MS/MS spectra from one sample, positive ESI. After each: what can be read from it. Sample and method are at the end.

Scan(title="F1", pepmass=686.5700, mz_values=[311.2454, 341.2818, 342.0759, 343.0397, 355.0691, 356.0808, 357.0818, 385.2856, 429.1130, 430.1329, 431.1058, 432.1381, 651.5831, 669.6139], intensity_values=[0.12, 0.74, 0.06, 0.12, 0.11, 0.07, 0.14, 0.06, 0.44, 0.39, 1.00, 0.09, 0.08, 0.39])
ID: The ion is C43H76NO5+. This scan alone may not settle the call. Much of the strong signal is not assigned to this ion. Elutes at 58.4 min.

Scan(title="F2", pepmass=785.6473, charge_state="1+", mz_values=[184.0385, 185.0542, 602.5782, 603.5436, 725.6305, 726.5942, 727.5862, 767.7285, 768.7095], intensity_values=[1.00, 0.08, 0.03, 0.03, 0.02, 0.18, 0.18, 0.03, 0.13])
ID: A weak lead: SM 40:2;O2, C45H90N2O6P, [M]+. Elutes at 58.2 min.

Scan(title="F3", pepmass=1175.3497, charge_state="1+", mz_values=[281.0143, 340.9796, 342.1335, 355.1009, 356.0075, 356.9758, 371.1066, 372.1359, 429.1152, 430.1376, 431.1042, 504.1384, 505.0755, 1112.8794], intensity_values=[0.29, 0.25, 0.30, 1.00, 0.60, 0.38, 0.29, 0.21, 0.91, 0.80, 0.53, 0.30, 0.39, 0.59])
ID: Ion formula probably C56H64NaO26+. Elutes at 58.0 min.

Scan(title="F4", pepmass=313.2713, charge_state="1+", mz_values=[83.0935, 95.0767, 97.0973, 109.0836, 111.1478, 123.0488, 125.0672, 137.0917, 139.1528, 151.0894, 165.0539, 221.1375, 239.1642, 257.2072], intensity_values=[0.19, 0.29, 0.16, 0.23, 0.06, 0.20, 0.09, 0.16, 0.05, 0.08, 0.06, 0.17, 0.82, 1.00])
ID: Ion formula probably C19H37O3+. Much of the strong signal is not assigned to this ion. Elutes at 58.4 min.

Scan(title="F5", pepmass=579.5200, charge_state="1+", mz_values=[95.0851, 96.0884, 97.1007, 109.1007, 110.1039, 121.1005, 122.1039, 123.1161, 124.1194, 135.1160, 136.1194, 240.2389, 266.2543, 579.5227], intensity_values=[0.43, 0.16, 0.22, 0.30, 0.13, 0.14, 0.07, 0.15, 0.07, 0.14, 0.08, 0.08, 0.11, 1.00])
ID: Fragments with one fitting formula: 123.1161 C9H15+, 121.1005 C9H13+, 109.1007 C8H13+, 97.1007 C7H13+, 95.0851 C7H11+. Elutes at 58.7 min.

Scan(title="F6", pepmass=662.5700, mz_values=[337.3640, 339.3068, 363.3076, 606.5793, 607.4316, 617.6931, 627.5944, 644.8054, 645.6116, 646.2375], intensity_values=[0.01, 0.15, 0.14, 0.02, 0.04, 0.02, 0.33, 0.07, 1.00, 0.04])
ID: Likely inorganic or metal-containing ion. Elutes at 57.9 min.

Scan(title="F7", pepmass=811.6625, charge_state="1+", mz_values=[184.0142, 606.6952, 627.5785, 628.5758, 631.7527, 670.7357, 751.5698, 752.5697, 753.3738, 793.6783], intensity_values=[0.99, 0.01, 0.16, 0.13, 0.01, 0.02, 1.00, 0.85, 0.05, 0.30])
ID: Ion formula probably C47H92N2O6P+. This scan alone may not settle the call. Much of the strong signal is not assigned to this ion. Elutes at 58.8 min.

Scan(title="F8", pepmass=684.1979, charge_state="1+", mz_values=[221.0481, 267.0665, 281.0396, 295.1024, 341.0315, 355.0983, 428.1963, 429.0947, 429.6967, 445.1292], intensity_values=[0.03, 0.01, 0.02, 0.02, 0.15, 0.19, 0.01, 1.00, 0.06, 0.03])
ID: Likely siloxane background ion. This scan alone may not settle the call. Elutes at 58.5 min.

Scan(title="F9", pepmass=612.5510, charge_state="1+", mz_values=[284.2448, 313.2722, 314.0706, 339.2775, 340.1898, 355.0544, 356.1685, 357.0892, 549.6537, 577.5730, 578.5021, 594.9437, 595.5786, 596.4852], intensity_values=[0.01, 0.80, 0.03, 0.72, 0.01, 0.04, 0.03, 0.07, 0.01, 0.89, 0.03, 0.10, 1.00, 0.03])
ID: The ion is C37H74NO5+. Much of the strong signal is not assigned to this ion. Elutes at 58.6 min.

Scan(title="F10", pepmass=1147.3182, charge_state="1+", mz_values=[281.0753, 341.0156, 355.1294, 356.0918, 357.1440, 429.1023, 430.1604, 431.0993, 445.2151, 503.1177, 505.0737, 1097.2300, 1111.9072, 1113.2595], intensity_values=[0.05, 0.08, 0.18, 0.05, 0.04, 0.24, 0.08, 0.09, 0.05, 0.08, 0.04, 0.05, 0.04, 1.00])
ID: Ion formula probably C54H60NaO26+. Much of the strong signal is not assigned to this ion. Elutes at 57.9 min.

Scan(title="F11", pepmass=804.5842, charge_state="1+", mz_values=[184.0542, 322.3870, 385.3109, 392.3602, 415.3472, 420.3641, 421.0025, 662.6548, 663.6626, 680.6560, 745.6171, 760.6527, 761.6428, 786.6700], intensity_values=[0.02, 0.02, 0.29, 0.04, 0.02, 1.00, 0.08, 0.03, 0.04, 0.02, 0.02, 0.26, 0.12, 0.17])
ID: The ion is C47H83NO7P+. This scan alone may not settle the call. Elutes at 58.2 min.

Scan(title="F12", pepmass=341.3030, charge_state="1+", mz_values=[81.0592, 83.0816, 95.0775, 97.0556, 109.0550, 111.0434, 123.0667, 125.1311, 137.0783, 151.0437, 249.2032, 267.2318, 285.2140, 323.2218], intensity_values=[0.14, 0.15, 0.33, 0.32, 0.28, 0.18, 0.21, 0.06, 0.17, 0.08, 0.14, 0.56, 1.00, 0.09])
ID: Ion formula probably C21H41O3+. This scan alone may not settle the call. Much of the strong signal is not assigned to this ion. Elutes at 59.1 min.

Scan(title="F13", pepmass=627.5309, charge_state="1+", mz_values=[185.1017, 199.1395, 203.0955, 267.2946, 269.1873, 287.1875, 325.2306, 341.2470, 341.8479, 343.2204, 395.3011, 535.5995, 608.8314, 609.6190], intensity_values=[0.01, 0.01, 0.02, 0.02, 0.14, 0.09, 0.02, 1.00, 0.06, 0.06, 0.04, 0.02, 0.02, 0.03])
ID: Ion formula probably C41H71O4+. Elutes at 59.2 min.

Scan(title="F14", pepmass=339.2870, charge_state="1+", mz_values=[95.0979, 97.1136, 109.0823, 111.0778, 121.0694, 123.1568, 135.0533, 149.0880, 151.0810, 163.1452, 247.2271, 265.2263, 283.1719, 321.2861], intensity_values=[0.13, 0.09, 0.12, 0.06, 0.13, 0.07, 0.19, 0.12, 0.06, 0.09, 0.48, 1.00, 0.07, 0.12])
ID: The ion is C21H39O3+. This scan alone may not settle the call. Much of the strong signal is not assigned to this ion. Elutes at 58.7 min.

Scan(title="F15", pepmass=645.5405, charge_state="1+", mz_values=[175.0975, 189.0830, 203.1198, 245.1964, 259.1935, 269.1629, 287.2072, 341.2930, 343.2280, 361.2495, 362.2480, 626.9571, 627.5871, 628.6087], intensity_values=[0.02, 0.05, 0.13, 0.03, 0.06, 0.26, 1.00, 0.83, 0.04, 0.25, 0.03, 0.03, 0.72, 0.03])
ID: Ion formula probably C41H73O5+. This scan alone may not settle the call. Much of the strong signal is not assigned to this ion. Elutes at 58.9 min.

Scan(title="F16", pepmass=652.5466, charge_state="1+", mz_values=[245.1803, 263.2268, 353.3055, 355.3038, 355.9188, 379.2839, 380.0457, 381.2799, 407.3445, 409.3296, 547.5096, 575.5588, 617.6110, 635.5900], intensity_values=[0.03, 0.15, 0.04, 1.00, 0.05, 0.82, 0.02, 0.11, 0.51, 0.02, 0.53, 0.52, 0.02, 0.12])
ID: Ion formula probably C39H74NO6+. Elutes at 58.6 min.

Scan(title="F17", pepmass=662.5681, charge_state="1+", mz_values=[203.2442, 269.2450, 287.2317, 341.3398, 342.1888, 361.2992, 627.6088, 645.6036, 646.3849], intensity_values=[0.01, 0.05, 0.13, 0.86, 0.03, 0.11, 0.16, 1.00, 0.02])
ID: Ion formula probably C41H76NO5+. This scan alone may not settle the call. Much of the strong signal is not assigned to this ion. Elutes at 58.9 min.

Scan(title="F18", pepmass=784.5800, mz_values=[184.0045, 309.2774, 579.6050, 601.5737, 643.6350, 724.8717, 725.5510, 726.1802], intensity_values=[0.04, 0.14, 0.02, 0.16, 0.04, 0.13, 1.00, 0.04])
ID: Ion formula probably C44H83NO8P+. This scan alone may not settle the call. Elutes at 58.1 min.

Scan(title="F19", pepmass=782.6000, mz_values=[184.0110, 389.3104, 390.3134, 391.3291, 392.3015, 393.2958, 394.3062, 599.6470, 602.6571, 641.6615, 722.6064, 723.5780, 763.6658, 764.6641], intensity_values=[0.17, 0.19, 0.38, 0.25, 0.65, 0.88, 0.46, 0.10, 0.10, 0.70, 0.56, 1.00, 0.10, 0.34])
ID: Ion formula probably C45H85NO7P+. Much of the strong signal is not assigned to this ion. Elutes at 58.5 min.

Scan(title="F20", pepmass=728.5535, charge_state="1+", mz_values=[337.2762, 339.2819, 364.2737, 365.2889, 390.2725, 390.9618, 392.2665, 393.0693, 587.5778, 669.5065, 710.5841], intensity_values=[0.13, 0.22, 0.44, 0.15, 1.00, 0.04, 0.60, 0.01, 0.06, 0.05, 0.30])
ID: Ion formula probably C41H79NO7P+. This scan alone may not settle the call. Elutes at 58.2 min.

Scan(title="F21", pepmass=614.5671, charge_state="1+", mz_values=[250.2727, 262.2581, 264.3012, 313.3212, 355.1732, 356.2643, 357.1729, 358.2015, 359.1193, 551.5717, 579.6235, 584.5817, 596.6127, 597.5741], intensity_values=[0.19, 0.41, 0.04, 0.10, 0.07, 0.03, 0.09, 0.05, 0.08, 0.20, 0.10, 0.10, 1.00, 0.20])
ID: Ion formula probably C37H76NO5+. This scan alone may not settle the call. Much of the strong signal is not assigned to this ion. Elutes at 58.4 min.

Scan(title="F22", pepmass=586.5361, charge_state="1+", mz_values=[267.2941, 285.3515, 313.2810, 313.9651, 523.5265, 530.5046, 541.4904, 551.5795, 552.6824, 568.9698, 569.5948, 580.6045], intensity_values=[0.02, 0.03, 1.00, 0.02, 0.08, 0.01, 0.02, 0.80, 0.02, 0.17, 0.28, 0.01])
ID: Ion formula probably C35H72NO5+. This scan alone may not settle the call. Much of the strong signal is not assigned to this ion. Elutes at 58.3 min.

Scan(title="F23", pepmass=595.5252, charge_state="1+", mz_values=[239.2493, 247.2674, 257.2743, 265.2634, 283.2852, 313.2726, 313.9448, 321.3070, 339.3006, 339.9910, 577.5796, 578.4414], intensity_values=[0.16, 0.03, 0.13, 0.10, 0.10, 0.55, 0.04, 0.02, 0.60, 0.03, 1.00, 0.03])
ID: Ion formula probably C37H71O5+. Much of the strong signal is not assigned to this ion. Elutes at 58.7 min.

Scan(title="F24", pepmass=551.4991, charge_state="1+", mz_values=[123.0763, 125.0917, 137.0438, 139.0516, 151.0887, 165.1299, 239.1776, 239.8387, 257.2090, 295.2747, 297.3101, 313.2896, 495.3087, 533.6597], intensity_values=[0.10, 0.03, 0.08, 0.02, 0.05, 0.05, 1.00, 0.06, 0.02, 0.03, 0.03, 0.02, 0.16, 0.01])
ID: The ion is C35H67O4+. This scan alone may not settle the call. Elutes at 58.3 min.

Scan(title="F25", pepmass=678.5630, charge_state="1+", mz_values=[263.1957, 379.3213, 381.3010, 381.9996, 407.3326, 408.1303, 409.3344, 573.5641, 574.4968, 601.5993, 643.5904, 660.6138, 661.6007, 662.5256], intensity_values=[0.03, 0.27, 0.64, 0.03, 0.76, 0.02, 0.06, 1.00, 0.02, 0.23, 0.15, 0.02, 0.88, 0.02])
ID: The ion is C41H76NO6+. This scan alone may not settle the call. Much of the strong signal is not assigned to this ion. Elutes at 58.9 min.

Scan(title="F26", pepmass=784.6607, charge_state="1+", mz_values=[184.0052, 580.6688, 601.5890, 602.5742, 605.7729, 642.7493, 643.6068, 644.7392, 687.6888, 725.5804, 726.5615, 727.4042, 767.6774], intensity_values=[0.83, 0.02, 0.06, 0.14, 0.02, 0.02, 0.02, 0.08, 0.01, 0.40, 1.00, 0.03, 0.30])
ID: The ion is C46H90NO8+. This scan alone may not settle the call. Much of the strong signal is not assigned to this ion. Elutes at 59.1 min.

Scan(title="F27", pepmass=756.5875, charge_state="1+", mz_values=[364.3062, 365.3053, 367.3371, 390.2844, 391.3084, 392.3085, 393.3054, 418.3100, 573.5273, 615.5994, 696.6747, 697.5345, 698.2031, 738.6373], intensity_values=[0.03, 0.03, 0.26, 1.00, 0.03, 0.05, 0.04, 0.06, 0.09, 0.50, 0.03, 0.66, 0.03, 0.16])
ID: The ion is C43H83NO7P+. This scan alone may not settle the call. Elutes at 58.7 min.

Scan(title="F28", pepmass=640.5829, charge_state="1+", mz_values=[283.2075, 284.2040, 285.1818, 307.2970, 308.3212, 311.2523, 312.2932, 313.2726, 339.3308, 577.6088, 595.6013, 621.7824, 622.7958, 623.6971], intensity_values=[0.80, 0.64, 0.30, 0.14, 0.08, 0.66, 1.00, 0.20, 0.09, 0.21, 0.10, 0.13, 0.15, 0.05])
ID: Ion formula probably C39H78NO5+. Much of the strong signal is not assigned to this ion. Elutes at 58.6 min.

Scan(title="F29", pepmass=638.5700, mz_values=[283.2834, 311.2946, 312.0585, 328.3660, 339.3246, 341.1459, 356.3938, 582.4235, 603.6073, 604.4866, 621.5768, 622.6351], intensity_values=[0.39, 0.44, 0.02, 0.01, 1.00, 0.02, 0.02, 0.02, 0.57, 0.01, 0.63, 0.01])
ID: Ion formula probably C39H76NO5+. This scan alone may not settle the call. Much of the strong signal is not assigned to this ion. Elutes at 58.9 min.

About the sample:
Organism: Mus musculus
Instrument: LTQ Orbitrap Velos
Method: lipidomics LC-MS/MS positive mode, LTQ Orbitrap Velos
Time: 1 days
Material: lung
Title: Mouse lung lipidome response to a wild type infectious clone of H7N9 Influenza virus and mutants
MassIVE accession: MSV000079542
